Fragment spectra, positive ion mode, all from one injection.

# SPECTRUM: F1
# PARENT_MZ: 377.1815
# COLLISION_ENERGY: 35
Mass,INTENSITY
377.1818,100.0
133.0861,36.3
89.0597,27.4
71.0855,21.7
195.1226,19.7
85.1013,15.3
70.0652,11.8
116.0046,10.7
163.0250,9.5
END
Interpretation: Ion formula probably C16H26N4NaO5+. A better scan would help confirm this. (p = 0.73) The spectrum may be mixed. Observed at 1.7 min.
Annotated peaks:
  70.0652: C4H8N+
  71.0855: C5H11+
  85.1013: C6H13+
  89.0597: C4H9O2+
  377.1818: precursor

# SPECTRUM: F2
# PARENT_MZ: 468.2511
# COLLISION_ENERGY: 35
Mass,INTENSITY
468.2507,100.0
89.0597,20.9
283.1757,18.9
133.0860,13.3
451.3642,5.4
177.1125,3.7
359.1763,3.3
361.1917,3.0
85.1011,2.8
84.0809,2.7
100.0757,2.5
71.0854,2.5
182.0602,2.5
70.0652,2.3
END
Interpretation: Low-mass fragments fit 100.0757 C5H10NO+, 89.0597 C4H9O2+, 85.1011 C6H13+, 84.0809 C5H10N+, 71.0854 C5H11+, 70.0652 C4H8N+. The spectrum may be mixed. Observed at 1.7 min.

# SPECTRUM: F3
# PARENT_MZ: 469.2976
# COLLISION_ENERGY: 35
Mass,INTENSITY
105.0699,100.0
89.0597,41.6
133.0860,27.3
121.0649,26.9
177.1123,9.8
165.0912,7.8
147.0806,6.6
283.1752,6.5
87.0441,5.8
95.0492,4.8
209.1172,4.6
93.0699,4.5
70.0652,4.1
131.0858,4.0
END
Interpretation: Low-mass fragments fit 121.0649 C8H9O+, 105.0699 C8H9+, 89.0597 C4H9O2+, 87.0441 C4H7O2+. Observed at 1.7 min.

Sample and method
Organism or sample type: Homo sapiens
Acquired on: Obitrap ID-X Tribrid
Method: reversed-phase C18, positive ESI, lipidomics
Decomposition stage: Skeletonised
Clinical group: deceased body donor
Time: 219 days post-mortem
Material: tibial bone
Dataset: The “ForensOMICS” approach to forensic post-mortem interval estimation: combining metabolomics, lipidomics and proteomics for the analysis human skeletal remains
